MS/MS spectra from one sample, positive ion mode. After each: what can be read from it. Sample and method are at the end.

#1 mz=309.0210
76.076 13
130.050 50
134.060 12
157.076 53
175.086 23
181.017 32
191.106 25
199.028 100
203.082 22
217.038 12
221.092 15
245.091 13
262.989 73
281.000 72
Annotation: Reads as calcium adduct ion (CaC11H13N2O4S+). Confidence 0.55. tR 2.0 min.

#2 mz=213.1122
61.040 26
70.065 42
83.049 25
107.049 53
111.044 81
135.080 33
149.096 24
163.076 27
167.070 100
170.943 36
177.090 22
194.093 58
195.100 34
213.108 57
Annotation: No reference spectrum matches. No formula scored well. Losses from the precursor: C2H6O to 167.070, CH2O2 + H2O to 149.096. Fragments with one fitting formula: 149.096 C10H13O+, 135.080 C9H11O+, 111.044 C6H7O2+, 107.049 C7H7O+, 83.049 C5H7O+, 70.065 C4H8N+. Commonly read as 70.065 (proline immonium), though other structures fit. tR 2.0 min.

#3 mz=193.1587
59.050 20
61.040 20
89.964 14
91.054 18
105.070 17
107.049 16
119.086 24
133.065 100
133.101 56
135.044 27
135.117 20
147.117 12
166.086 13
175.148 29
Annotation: The ion is C13H21O+. Confidence 0.98. tR 2.0 min.
Candidates for C13H20O [M+H]+, with the chance of each: beta-ionone, CC(=O)C=CC1=C(C)CCCC1(C)C, p=0.33; 2,5,5,8a-tetramethyl-3,8-dihydro-2H-chromene, CC1CC=C2C(C)(C)C=CCC2(C)O1, p=0.07; Edulan II, CC1CC=C2C(C)(C)CC=CC2(C)O1, p=0.07; not listed, p=0.53

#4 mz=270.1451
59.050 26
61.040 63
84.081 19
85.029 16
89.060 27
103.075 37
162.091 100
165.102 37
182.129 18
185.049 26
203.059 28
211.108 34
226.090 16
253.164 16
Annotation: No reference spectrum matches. Formula candidates: C12H20N3O4+, score 0.09. Fragments with one fitting formula: 103.075 C5H11O2+, 89.060 C4H9O2+, 85.029 C4H5O2+, 84.081 C5H10N+, 59.050 C3H7O+. Commonly read as 89.060 (polyethylene glycol unit), 84.081 (lysine or pipecolate immonium), though other structures fit. tR 2.0 min.

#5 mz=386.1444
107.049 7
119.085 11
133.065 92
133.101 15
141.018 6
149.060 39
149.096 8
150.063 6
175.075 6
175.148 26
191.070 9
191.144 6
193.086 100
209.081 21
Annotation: Likely formula C17H20O9 ([M+NH4]+, ion C17H24NO9+). This scan alone may not settle the call. Confidence 0.89. tR 2.0 min.

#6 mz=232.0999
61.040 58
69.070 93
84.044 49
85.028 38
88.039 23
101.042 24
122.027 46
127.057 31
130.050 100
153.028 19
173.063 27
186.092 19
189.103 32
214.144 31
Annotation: Assigned ions: 130.050 C5H8NO3+, 127.057 C7H11S+, 122.027 C3H8NO2S+, 85.028 C4H5O2+, 84.044 C4H6NO+, 69.070 C5H9+. Likely formula C10H17NO3S ([M+H]+, ion C10H18NO3S+). Class: Carboxylic acids and derivatives. Confidence 0.75. tR 2.1 min.

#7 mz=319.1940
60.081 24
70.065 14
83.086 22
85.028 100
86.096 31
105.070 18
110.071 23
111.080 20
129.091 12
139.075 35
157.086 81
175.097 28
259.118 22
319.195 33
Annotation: Tentatively the lipid CAR 8:1;O2 (C15H27NO6, [M+H]+). What was isolated is the M+1 isotope of that ion. Confidence 0.65. tR 2.2 min.

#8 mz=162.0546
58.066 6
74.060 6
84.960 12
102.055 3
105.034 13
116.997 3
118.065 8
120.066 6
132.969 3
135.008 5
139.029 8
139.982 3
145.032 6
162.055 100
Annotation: Main product ions: 118.065 C8H8N+, 105.034 C7H5O+. Best ion formula, uncertain: C9H8NO2+. tR 2.3 min.

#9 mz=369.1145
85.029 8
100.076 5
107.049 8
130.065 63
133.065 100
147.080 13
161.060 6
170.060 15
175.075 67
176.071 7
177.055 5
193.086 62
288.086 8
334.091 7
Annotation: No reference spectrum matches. No formula scored well. Fragments with one fitting formula: 130.065 C9H8N+, 107.049 C7H7O+, 85.029 C4H5O2+. Commonly read as 130.065 (indole methylene), though other structures fit. tR 2.3 min.

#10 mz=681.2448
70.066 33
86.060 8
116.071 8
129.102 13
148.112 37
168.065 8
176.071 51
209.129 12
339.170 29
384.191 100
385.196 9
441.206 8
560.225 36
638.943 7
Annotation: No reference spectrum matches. No formula scored well. Fragments with one fitting formula: 148.112 C10H14N+, 116.071 C5H10NO2+, 86.060 C4H8NO+, 70.066 C4H8N+. Commonly read as 70.066 (proline immonium), though other structures fit. tR 2.3 min.

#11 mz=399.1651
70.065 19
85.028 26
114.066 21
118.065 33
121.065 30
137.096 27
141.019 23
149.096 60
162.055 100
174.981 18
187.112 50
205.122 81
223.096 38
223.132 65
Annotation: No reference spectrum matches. Formula candidates: C20H23N4O5+, score 0.11. Fragments with one fitting formula: 149.096 C10H13O+, 141.019 C6H5O4+, 137.096 C9H13O+, 121.065 C8H9O+, 118.065 C8H8N+, 85.028 C4H5O2+, 70.065 C4H8N+. Commonly read as 70.065 (proline immonium), though other structures fit. tR 2.4 min.

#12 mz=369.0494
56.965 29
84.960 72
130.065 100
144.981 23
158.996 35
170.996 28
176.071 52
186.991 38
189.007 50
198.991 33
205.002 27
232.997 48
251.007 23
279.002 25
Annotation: Reads as calcium adduct ion (CaC15H16NO6Na+). Confidence 0.62. tR 2.4 min.

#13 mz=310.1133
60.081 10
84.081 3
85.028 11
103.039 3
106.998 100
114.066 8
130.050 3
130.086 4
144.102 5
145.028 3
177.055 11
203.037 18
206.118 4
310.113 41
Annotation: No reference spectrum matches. Formula candidates: C12H24NO4S2+, score 0.13. Fragments with one fitting formula: 85.028 C4H5O2+, 60.081 C3H10N+. tR 2.4 min.

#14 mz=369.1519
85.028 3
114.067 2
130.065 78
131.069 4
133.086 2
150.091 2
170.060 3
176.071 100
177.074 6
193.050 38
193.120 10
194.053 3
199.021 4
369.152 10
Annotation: Likely formula C16H26O8 ([M+Na]+, ion C16H26NaO8+). Some main peaks are unassigned, so the spectrum may be mixed. tR 2.5 min.

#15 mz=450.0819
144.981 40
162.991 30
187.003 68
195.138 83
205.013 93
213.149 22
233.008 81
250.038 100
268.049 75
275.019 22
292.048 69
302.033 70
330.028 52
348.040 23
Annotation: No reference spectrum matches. Formula candidates: C15H22N3O9P2+, score 0.17. tR 2.5 min.

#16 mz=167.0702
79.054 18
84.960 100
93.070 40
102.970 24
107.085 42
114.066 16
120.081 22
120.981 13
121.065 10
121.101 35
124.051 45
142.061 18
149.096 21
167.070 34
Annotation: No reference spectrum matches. No formula scored well. Losses from the precursor: CH2O2 to 121.065, C2H2O3 to 93.070. Fragments with one fitting formula: 124.051 C5H6N3O+, 121.065 C8H9O+, 114.066 C4H8N3O+, 107.085 C8H11+, 93.070 C7H9+, 79.054 C6H7+. tR 2.7 min.

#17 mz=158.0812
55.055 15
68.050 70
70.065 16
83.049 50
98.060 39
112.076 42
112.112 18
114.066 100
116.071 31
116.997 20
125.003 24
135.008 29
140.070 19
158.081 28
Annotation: Likely formula C7H11NO3 ([M+H]+, ion C7H12NO3+). tR 2.7 min.

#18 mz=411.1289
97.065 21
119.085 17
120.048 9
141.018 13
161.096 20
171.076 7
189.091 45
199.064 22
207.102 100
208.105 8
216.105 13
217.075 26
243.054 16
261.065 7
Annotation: Best ion formula, uncertain: C19H23O10+. This scan alone may not settle the call. Confidence 0.88. tR 2.8 min.

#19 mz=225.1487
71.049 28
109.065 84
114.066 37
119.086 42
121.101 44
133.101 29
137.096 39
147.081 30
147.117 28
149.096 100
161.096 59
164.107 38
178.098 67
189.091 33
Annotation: Main product ions: 161.096 C11H13O+, 149.096 C10H13O+, 109.065 C7H9O+. Likely formula C13H20O3 ([M+H]+, ion C13H21O3+). Confidence 0.86. tR 2.8 min.

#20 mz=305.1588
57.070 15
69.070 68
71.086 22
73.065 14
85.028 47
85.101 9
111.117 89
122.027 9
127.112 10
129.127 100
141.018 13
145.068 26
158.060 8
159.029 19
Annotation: Best ion formula, uncertain: C14H25O7+. This ion alone may not settle the call. Confidence 0.76. tR 2.8 min.

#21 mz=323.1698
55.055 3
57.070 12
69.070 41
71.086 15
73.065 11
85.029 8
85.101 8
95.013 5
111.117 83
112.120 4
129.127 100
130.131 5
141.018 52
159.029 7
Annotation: Likely formula C14H26O8 ([M+H]+, ion C14H27O8+). Confidence 0.89. tR 2.8 min.

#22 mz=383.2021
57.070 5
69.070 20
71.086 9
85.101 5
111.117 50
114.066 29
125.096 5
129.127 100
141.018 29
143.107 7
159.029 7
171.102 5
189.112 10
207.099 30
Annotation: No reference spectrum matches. No formula scored well. Fragments with one fitting formula: 143.107 C8H15O2+, 129.127 C8H17O+, 114.066 C4H8N3O+, 111.117 C8H15+, 71.086 C5H11+, 69.070 C5H9+. tR 2.8 min.

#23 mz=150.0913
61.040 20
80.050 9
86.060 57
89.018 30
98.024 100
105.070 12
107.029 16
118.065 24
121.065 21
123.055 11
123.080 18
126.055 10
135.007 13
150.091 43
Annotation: Best ion formula, uncertain: C9H12NO+. Possibly formed in the source. tR 2.8 min.

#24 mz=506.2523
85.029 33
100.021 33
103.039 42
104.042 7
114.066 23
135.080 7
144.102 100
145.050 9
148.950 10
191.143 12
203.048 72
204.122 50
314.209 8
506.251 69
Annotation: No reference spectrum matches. Formula candidates: C22H40N3O8S+, score 0.17. Fragments with one fitting formula: 144.102 C7H14NO2+, 114.066 C4H8N3O+, 103.039 C4H7O3+, 85.029 C4H5O2+. tR 2.8 min.

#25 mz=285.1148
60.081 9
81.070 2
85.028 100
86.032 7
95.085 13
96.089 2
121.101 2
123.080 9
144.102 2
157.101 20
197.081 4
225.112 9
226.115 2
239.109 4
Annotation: Likely formula C14H20O4S ([M+H]+, ion C14H21O4S+). This scan alone may not settle the call. Confidence 0.75. tR 2.9 min.

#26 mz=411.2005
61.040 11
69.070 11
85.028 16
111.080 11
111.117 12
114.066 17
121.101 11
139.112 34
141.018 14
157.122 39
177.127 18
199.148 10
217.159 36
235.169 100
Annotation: Likely formula C21H30O8 ([M+H]+, ion C21H31O8+). Confidence 0.83. tR 2.9 min.

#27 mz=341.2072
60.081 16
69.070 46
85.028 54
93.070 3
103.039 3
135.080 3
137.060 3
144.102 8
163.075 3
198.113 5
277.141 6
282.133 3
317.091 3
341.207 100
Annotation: Best ion formula, uncertain: C17H29N2O5+. This scan alone may not settle the call. Confidence 0.72. tR 3.0 min.

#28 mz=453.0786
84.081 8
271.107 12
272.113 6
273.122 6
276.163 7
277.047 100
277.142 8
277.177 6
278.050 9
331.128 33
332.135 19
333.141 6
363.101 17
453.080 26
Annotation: Likely formula C21H18O10 ([M+Na]+, ion C21H18NaO10+). This scan alone may not settle the call. Confidence 0.88. tR 3.0 min.

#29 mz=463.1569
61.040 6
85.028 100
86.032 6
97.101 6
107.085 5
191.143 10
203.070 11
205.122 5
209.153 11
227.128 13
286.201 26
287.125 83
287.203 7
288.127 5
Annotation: Assigned ions: 287.125 C15H20NaO4+, 227.128 C12H19O4+, 85.028 C4H5O2+. Likely formula C21H28O10 ([M+Na]+, ion C21H28NaO10+). Confidence 0.88. tR 3.0 min.

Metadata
Sample origin: Homo sapiens
Instrument: Q Exactive
This injection: clinical group: type 1 diabetes, overweight; method: C18 RP-UHPLC, positive mode, Q Exactive; material: urine
Title: IIN - Seed Urine Data
